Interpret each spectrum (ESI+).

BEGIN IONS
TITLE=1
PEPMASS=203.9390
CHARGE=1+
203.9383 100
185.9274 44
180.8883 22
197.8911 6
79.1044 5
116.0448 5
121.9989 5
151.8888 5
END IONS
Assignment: Reads as iron adduct ion (FeCH8O6S+). Eluted at 12.4 min.

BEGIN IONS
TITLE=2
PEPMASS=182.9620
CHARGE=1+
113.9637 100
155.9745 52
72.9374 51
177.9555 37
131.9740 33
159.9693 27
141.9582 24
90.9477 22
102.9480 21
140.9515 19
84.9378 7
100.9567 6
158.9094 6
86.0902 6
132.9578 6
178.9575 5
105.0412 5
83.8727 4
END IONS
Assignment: Likely inorganic or metal-containing ion. Eluted at 12.5 min.

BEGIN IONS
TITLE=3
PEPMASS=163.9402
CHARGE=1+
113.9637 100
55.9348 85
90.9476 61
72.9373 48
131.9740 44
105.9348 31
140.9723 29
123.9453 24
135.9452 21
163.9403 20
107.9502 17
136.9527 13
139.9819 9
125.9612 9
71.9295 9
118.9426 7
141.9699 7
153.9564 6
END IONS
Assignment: Likely inorganic or metal-containing ion. Eluted at 12.3 min.

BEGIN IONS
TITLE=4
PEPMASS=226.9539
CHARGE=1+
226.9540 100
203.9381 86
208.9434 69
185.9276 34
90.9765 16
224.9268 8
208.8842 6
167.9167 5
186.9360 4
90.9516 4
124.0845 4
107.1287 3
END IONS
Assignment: Likely inorganic or metal-containing ion. Eluted at 12.5 min.

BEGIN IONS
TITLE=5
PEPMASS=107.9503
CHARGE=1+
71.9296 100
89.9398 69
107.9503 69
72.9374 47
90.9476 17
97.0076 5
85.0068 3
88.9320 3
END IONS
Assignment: Likely inorganic or metal-containing ion. Eluted at 12.4 min.

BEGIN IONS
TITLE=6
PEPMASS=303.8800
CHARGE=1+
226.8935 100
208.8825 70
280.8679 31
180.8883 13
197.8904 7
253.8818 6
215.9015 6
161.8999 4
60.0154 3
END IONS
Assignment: Likely inorganic or metal-containing ion. Eluted at 12.4 min.

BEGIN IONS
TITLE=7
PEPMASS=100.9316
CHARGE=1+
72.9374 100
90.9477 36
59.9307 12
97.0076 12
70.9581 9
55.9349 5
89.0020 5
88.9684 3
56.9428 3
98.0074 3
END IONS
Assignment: Likely inorganic or metal-containing ion. Eluted at 12.4 min.

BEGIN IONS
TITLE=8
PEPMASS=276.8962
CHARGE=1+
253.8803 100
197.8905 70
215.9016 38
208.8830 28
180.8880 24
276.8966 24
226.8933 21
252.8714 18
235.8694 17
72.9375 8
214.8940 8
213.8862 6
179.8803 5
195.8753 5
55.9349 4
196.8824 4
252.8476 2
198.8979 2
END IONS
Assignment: Likely inorganic or metal-containing ion. Eluted at 12.5 min.

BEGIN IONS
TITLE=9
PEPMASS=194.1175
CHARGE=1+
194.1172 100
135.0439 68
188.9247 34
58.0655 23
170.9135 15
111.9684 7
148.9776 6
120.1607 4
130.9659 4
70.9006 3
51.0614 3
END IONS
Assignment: Tentatively (4-carboxyphenyl)methyl-trimethylazanium, C[N+](C)(C)Cc1ccc(C(=O)O)cc1 or a related isomer (C11H16NO2, [M]+). Eluted at 12.4 min.
Possible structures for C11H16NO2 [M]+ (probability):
- (4-carboxyphenyl)methyl-trimethylazanium, C[N+](C)(C)Cc1ccc(C(=O)O)cc1: 39%
- (3-carboxyphenyl)methyl-trimethylazanium, C[N+](C)(C)Cc1cccc(C(=O)O)c1: 3%
- something else: 58%
Peak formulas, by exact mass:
- 58.0655 = C3H8N+
- 135.0439 = C8H7O2+
- 194.1172 = C11H16NO2+ precursor

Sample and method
Species: Mus musculus
Mass spectrometer: Q Exactive
Method: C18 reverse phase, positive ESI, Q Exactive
Material: adrenal gland
Extract: methanol-water (1:1)
Sex: female
Data set: ABX 3D Mouse Plates 17-21
